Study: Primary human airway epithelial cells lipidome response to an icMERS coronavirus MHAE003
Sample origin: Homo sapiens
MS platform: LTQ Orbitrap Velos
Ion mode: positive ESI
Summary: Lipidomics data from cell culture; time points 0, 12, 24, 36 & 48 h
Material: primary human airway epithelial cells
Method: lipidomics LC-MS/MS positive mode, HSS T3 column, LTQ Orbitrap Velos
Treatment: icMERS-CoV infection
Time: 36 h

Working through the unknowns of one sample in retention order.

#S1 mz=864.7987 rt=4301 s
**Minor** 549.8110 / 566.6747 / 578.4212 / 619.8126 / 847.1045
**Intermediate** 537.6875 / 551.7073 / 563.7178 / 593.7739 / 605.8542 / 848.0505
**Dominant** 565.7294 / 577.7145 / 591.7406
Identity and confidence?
Tentative composition C54H106NO6+. A better scan would help confirm this.

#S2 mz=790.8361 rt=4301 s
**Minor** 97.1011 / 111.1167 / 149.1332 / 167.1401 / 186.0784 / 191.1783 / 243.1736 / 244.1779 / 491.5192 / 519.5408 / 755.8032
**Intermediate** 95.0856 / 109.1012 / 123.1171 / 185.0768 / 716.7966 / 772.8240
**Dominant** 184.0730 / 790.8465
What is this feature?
Fragments with one fitting formula: 123.1171 C9H15+, 109.1012 C8H13+, 95.0856 C7H11+. No formula scored well. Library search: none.

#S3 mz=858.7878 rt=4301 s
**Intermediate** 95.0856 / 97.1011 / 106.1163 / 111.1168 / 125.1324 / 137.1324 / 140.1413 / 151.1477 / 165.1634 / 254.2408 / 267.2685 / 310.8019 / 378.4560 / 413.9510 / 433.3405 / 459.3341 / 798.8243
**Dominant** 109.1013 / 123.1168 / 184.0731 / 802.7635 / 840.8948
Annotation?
Fragments with one fitting formula: 165.1634 C12H21+, 151.1477 C11H19+, 137.1324 C10H17+, 125.1324 C9H17+, 123.1168 C9H15+, 111.1168 C8H15+, 109.1013 C8H13+, 97.1011 C7H13+, 95.0856 C7H11+. No formula scored well. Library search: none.

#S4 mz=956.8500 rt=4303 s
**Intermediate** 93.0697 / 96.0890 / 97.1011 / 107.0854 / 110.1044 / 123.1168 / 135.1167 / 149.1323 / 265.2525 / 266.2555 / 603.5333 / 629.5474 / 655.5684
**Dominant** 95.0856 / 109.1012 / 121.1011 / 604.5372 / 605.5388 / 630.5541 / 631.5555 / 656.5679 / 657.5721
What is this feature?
Tentative composition C61H112NO6+. The selected precursor is its M+2 isotope peak.

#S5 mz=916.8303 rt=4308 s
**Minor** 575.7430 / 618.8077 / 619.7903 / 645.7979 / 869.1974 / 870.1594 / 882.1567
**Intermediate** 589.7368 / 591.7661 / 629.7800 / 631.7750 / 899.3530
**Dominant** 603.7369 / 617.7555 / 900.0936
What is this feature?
Tentative composition C58H110NO6+.

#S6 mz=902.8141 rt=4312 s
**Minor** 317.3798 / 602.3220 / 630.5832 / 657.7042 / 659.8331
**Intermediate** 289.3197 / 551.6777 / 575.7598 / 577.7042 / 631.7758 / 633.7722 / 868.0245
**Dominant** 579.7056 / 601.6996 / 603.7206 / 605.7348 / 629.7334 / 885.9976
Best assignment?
Composition C57H108NO6+; not identified further.

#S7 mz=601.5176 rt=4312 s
**Intermediate** 91.0543 [C7H7+] / 93.0699 [C7H9+] / 107.0855 [C8H11+] / 111.1169 [C8H15+] / 113.0960 [C7H13O+] / 119.0855 [C9H11+] / 123.1168 [C9H15+] / 133.1011 [C10H13+] / 137.1322 [C10H17+] / 147.1166 [C11H15+] / 149.1323 [C11H17+] / 161.1323 [C12H17+] / 163.1482 [C12H19+] / 247.2415 [C18H31+] / 263.2366 [C18H31O+] / 265.2523 [C18H33O+]
**Dominant** 95.0856 [C7H11+] / 97.1012 [C7H13+] / 109.1012 [C8H13+] / 121.1011 [C9H13+] / 135.1167 [C10H15+] / 601.5176 [C39H69O4+ precursor]
What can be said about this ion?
Likely formula C39H70O5 ([M+H-H2O]+, ion C39H69O4+).

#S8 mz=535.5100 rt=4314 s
**Minor** 99.1170 [C7H15+] / 149.1321 [C11H17+] / 151.1479 [C11H19+] / 219.2107 [C16H27+] / 269.2468 [C17H33O2+] / 295.2616 [C19H35O2+] / 296.3299
**Intermediate** 95.0856 [C7H11+] / 109.1011 [C8H13+] / 121.1015 [C9H13+] / 123.1166 [C9H15+] / 125.1323 [C9H17+] / 135.1168 [C10H15+] / 137.1323 [C10H17+] / 211.2042 [C14H27O+] / 237.2209 [C16H29O+] / 307.3012 [C21H39O+]
**Dominant** 97.1012 [C7H13+] / 111.1168 [C8H15+] / 535.5073 [C35H67O3+ precursor]
What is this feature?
Tentative composition C35H67O3+.

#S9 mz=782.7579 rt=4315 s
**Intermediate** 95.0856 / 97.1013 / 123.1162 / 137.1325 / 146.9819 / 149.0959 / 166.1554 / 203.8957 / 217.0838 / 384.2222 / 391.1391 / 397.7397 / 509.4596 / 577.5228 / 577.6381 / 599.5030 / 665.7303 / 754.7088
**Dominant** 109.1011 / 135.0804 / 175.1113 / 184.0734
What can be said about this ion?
Fragments with one fitting formula: 137.1325 C10H17+, 109.1011 C8H13+, 97.1013 C7H13+, 95.0856 C7H11+. No formula scored well. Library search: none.

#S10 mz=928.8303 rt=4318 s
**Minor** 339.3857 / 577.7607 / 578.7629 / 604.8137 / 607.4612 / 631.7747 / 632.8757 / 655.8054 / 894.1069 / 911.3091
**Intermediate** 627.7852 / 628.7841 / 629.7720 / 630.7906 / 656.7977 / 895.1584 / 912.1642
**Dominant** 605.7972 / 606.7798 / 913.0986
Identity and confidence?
Tentative composition C59H110NO6+.

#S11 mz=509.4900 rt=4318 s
**Minor** 111.1163 [C8H15+] / 113.1322 [C8H17+] / 137.1313 [C10H17+] / 160.1697 / 193.1944 [C14H25+] / 243.1890 / 248.1644 / 322.3848 / 355.3691 / 356.3868 / 415.6846 / 443.1121 / 450.9735
**Intermediate** 95.0855 [C7H11+] / 97.1016 [C7H13+] / 99.1169 [C7H15+] / 109.1011 [C8H13+] / 123.1169 [C9H15+] / 211.2052 [C14H27O+] / 269.2473 [C17H33O2+] / 357.3918
**Dominant** 509.4932 [C33H65O3+ precursor]
Annotation?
Tentative composition C33H65O3+.

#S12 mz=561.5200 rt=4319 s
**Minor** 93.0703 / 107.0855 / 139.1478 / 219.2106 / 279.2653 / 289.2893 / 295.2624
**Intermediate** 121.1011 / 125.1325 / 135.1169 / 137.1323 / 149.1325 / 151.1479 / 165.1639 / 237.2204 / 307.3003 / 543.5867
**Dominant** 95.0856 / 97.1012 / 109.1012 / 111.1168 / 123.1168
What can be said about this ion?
Fragments with one fitting formula: 165.1639 C12H21+, 151.1479 C11H19+, 149.1325 C11H17+, 137.1323 C10H17+, 135.1169 C10H15+, 125.1325 C9H17+, 123.1168 C9H15+, 121.1011 C9H13+, 111.1168 C8H15+, 109.1012 C8H13+, 97.1012 C7H13+, 95.0856 C7H11+. Ranked ion formulas (unconfirmed): C32H69N2O5+ (score 0.33, explains 96%); C37H69O3+ (score 0.26, explains 96%). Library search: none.

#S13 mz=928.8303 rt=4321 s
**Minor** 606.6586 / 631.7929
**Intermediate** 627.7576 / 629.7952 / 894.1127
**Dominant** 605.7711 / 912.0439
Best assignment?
Tentative composition C59H110NO6+.

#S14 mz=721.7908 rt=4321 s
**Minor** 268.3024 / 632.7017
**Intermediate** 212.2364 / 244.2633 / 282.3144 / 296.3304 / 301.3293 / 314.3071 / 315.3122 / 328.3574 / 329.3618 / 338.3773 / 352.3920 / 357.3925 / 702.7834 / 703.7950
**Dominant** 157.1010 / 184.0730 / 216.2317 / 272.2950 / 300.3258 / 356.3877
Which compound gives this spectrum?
Fragments with one fitting formula: 157.1010 C12H13+. Ranked ion formulas (unconfirmed): C48H101N2O+ (score 0.10, explains 69%). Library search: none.

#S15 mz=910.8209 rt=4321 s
**Intermediate** 97.1008 [C7H13+] / 111.1165 [C8H15+] / 123.1168 [C9H15+] / 265.2505 / 600.4998 [C38H66NO4+] / 603.5288 / 604.5349 / 631.5727 / 653.5439 / 654.5516
**Dominant** 95.0856 [C7H11+] / 109.1011 [C8H13+] / 577.5218 / 578.5255 / 599.4969 / 605.5507 [C39H73O4+] / 606.5541 / 625.5115 / 626.5221 [C41H70O4+•] / 627.5349 [C41H71O4+] / 628.5347 / 632.5789
Which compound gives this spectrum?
Tentative composition C59H108NO5+. This ion alone may not settle the call.

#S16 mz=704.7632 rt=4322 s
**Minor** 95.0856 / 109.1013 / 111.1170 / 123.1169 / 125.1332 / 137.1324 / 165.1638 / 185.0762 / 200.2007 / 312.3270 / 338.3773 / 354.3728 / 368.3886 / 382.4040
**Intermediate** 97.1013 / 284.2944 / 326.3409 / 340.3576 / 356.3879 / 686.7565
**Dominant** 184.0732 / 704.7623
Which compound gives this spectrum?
Losses from the precursor: H2O to 686.7565. Fragments with one fitting formula: 137.1324 C10H17+, 123.1169 C9H15+, 111.1170 C8H15+, 109.1013 C8H13+, 97.1013 C7H13+, 95.0856 C7H11+. No formula scored well. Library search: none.

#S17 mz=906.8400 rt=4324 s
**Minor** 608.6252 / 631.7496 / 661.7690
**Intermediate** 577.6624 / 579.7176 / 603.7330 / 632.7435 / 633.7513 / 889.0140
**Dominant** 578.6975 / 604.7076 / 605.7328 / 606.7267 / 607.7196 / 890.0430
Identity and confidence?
Tentative composition C57H112NO6+. A better scan would help confirm this.

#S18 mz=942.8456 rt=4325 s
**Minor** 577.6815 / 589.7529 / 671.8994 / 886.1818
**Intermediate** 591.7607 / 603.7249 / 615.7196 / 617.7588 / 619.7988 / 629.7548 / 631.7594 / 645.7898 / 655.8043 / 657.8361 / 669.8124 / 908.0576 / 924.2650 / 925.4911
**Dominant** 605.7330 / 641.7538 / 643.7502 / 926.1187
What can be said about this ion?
Tentative composition C60H112NO6+.

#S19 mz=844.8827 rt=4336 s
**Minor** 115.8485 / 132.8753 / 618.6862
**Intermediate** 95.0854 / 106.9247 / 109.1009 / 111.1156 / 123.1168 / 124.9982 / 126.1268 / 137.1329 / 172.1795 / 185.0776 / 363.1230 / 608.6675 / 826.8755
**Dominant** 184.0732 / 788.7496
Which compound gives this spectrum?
Losses from the precursor: H2O to 826.8755. Fragments with one fitting formula: 137.1329 C10H17+, 126.1268 C8H16N+, 123.1168 C9H15+, 111.1156 C8H15+, 109.1009 C8H13+, 95.0854 C7H11+. No formula scored well. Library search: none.

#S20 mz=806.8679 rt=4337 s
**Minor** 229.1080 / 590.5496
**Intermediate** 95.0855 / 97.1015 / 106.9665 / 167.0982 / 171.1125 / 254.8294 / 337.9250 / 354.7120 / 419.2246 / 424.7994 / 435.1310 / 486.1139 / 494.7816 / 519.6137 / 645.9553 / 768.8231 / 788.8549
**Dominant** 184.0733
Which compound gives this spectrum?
Losses from the precursor: H2O to 788.8549. Fragments with one fitting formula: 97.1015 C7H13+, 95.0855 C7H11+. No formula scored well. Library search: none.

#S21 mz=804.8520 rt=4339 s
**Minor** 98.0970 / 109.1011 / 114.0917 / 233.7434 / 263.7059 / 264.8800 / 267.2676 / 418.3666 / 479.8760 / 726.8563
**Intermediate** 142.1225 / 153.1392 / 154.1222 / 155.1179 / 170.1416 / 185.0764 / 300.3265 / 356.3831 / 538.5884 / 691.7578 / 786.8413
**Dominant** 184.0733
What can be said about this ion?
Losses from the precursor: H2O to 786.8413. Fragments with one fitting formula: 153.1392 C9H17N2+. No formula scored well. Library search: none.

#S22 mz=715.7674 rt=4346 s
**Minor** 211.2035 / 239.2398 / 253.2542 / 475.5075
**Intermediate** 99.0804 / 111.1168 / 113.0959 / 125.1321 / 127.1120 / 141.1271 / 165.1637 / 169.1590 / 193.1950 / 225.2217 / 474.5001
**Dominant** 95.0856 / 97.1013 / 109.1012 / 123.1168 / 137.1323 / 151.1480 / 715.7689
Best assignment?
Ranked ion formulas (unconfirmed): C50H99O+ (score 0.59, explains 91%). The first would be C50H98O as [M+H]+. Under C50H99O+: fragments: 253.2542 C17H33O+, 225.2217 C15H29O+, 193.1950 C14H25+, 169.1590 C11H21O+, 165.1637 C12H21+, 151.1480 C11H19+, 141.1271 C9H17O+, 137.1323 C10H17+, 127.1120 C8H15O+, 125.1321 C9H17+, 123.1168 C9H15+, 113.0959 C7H13O+, 111.1168 C8H15+, 109.1012 C8H13+, 99.0804 C6H11O+, 97.1013 C7H13+, 95.0856 C7H11+. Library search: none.
